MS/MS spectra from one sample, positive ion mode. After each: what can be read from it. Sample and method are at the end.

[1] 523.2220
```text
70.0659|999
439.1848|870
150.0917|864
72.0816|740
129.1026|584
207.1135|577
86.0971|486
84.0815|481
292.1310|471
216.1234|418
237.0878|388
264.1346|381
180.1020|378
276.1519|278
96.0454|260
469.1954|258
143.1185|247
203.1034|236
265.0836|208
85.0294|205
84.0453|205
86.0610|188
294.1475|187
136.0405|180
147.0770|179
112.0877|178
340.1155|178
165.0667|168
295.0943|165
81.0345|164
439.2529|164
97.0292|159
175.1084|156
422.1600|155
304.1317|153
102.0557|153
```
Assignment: Small ions: 150.0917 C9H12NO+, 147.0770 C5H11N2O3+, 143.1185 C7H15N2O+, 129.1026 C6H13N2O+, 102.0557 C4H8NO2+, 97.0292 C5H5O2+, 86.0971 C5H12N+, 84.0815 C5H10N+, 72.0816 C4H10N+, 70.0659 C4H8N+. No confident formula. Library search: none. RT = 0.9 min

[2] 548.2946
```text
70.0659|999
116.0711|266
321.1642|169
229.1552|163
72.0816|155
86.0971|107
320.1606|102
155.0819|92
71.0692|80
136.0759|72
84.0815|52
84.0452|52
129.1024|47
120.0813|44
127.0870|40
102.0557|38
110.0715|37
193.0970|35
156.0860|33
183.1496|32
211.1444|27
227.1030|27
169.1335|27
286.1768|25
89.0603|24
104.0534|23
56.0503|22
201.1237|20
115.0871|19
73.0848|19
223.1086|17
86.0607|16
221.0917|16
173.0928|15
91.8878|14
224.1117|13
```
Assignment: Small ions: 155.0819 C7H11N2O2+, 136.0759 C8H10NO+, 116.0711 C5H10NO2+, 86.0971 C5H12N+, 84.0815 C5H10N+, 84.0452 C4H6NO+, 72.0816 C4H10N+, 70.0659 C4H8N+. No confident formula. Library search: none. RT = 4.8 min

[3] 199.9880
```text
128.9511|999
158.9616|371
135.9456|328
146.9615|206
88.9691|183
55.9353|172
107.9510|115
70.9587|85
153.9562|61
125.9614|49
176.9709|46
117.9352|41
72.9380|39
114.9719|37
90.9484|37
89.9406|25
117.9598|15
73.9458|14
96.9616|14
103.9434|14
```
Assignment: Reads as inorganic or metal-containing ion. RT = 15.0 min

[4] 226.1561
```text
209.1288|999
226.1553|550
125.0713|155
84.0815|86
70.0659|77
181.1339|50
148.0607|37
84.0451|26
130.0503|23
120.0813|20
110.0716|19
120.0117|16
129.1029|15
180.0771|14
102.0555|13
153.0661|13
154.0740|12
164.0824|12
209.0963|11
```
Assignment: C11H20N3O2+; most likely C11H19N3O2 as [M+H]+. No structure assigned. Class: Carboxylic acids and derivatives. RT = 0.7 min.
Fragment ions: 226.1553 = C11H20N3O2+ (precursor) | 209.1288 = C11H17N2O2+ | 181.1339 = C10H17N2O+ | 125.0713 = C6H9N2O+ | 84.0815 = C5H10N+ | 70.0659 = C4H8N+
Possible structures for C11H19N3O2 [M+H]+ (probability): NCCCCC1NC(=O)C2CCCN2C1=O (0.30) | other (0.70)

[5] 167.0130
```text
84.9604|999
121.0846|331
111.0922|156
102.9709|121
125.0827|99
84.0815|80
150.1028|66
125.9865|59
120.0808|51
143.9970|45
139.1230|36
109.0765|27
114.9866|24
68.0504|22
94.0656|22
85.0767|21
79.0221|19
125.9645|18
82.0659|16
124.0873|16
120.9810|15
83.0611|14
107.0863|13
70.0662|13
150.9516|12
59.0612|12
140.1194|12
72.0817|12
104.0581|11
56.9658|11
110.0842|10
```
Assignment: Reads as inorganic or metal-containing ion. A better scan would help confirm this. RT = 15.0 min

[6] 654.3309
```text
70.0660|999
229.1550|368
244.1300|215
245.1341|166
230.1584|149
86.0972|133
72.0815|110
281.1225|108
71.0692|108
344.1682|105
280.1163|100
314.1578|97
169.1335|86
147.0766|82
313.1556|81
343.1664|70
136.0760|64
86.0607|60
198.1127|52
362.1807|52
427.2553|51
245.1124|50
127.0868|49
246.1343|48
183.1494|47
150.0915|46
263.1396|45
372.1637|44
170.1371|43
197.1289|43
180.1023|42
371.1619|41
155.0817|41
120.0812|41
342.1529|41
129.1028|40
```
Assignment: Best ion formula, uncertain: C37H44N5O6+. RT = 4.3 min.
Fragment ions: 427.2553 = C20H35N4O6+ | 371.1619 = C20H23N2O5+ | 343.1664 = C19H23N2O4+ | 313.1556 = C18H21N2O3+ | 263.1396 = C14H19N2O3+ | 245.1341 = C19H17+ | 244.1300 = C10H18N3O4+ | 229.1550 = C11H21N2O3+ | 198.1127 = C10H16NO3+ | 197.1289 = C10H17N2O2+ | 183.1494 = C10H19N2O+ | 180.1023 = C10H14NO2+ | 169.1335 = C9H17N2O+ | 155.0817 = C7H11N2O2+ | 150.0915 = C9H12NO+ | 147.0766 = C5H11N2O3+ | 136.0760 = C8H10NO+ | 127.0868 = C6H11N2O+ | 120.0812 = C8H10N+ | 86.0972 = C5H12N+ | 86.0607 = C4H8NO+ | 72.0815 = C4H10N+ | 70.0660 = C4H8N+

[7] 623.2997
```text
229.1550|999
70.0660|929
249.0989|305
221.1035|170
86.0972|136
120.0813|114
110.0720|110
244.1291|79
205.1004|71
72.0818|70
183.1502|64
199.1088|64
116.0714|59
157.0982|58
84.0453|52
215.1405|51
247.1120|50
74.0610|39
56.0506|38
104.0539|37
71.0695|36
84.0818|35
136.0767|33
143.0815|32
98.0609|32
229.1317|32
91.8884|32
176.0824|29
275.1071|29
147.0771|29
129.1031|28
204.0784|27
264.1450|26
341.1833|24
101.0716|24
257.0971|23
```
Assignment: Small ions: 120.0813 C8H10N+, 116.0714 C5H10NO2+, 86.0972 C5H12N+, 70.0660 C4H8N+. No confident formula. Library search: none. RT = 5.2 min

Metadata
Acquired on: Q Exactive
Run details: extract: methanol-water 1:1; treatment: chemical mixture added; time: 24 h; method: C18 reverse phase, positive ESI, Q Exactive; run type: medium control
Project: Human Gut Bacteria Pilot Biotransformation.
